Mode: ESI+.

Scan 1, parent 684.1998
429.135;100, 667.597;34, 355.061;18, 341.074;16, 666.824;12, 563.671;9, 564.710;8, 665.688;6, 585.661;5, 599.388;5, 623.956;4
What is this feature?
Likely siloxane background ion. A better scan would help confirm this. Estimated probability 0.93. It comes off at 39.1 min.

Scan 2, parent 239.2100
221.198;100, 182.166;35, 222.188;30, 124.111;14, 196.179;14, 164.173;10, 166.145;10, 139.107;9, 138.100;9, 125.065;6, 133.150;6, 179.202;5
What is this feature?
Ion formula C14H27N2O+; adduct and structure open. A better scan would help confirm this. It comes off at 39.3 min.

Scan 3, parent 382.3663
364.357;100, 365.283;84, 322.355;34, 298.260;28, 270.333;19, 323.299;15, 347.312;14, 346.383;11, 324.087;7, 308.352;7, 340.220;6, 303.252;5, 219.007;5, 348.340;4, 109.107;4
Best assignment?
Tentative composition C24H48NO2+. Much of the strong signal is not assigned to this ion. It comes off at 39.0 min.

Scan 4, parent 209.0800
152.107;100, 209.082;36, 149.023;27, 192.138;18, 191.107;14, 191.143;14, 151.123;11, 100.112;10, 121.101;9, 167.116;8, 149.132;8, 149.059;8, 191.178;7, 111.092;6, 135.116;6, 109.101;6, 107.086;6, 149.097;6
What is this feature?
Tentative composition C11H13O4+. It comes off at 39.0 min.

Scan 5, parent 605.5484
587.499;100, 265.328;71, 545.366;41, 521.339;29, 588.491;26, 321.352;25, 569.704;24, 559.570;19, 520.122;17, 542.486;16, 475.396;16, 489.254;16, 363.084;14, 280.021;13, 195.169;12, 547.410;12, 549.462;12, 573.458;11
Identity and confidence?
Tentative composition C39H73O4+. Much of the strong signal is not assigned to this ion. It comes off at 39.7 min.

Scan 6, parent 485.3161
429.254;100 C26H38O3P+, 485.317;15 C30H46O3P+ precursor, 373.191;12 C22H30O3P+
Identity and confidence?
Tentative composition C30H46O3P+. Likely class: Benzene and substituted derivatives. Estimated probability 0.60. It comes off at 39.5 min.

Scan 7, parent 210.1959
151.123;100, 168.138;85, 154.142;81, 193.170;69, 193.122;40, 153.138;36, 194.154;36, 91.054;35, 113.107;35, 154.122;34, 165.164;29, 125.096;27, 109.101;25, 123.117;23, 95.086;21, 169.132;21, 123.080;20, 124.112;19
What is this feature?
Ion formula C12H24N3+; adduct and structure open. A better scan would help confirm this. It comes off at 39.6 min.

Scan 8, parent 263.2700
132.138;100 C7H18NO+
Identity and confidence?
Tentative composition C14H35N2O2+. Estimated probability 0.74. It comes off at 39.4 min.

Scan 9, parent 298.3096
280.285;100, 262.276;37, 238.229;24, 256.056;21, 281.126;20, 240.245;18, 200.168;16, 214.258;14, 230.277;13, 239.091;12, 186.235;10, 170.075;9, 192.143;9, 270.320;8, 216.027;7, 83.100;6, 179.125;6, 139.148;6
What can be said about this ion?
Tentative composition C19H40NO+. Much of the strong signal is not assigned to this ion. It comes off at 38.8 min.

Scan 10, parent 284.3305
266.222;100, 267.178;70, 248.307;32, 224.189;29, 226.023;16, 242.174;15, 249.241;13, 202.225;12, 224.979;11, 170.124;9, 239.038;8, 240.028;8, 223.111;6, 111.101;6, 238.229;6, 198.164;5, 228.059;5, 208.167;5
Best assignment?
Tentative composition C19H42N+. Much of the strong signal is not assigned to this ion. It comes off at 38.5 min.

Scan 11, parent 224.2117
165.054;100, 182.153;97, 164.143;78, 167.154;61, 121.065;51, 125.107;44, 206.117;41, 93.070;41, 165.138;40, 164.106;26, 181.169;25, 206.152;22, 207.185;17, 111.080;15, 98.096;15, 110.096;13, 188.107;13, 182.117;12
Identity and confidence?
Tentative composition C13H26N3+. This spectrum alone may not be enough to confirm it. It comes off at 39.4 min.

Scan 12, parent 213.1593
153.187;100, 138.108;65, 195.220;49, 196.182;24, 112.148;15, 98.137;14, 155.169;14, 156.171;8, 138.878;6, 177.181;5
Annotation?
Ion formula C11H21N2O2+; adduct and structure open. A better scan would help confirm this. Much of the strong signal is not assigned to this ion. It comes off at 39.6 min.

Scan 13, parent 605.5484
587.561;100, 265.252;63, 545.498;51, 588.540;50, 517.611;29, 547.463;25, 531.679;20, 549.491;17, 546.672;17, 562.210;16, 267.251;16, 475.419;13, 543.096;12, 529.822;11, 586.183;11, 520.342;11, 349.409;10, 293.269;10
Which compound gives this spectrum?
Ion formula C39H73O4+; adduct and structure open. A better scan would help confirm this. It comes off at 38.4 min.

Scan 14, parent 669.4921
486.427;100 C30H57NNaO2+, 610.419;45 C32H62NNaO6P+, 146.982;17 C2H5NaO4P+, 669.489;5 C35H71N2NaO6P+ precursor
Annotation?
Tentative composition C35H71N2NaO6P+. Likely class: Sphingolipids. Estimated probability 0.60. It comes off at 39.1 min.

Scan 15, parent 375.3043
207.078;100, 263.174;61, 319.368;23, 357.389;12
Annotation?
Tentative composition C28H39+. A better scan would help confirm this. Much of the strong signal is not assigned to this ion. It comes off at 39.0 min.

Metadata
Organism: Homo sapiens
Instrument: LTQ Orbitrap Velos
Run details: method: lipidomics, positive mode, LTQ Orbitrap Velos, HSS T3 column; time: 0 h; treatment: icMERS-CoV infection; extract: MPLEx chloroform/methanol, organic phase; material: primary human airway epithelial cells
Dataset: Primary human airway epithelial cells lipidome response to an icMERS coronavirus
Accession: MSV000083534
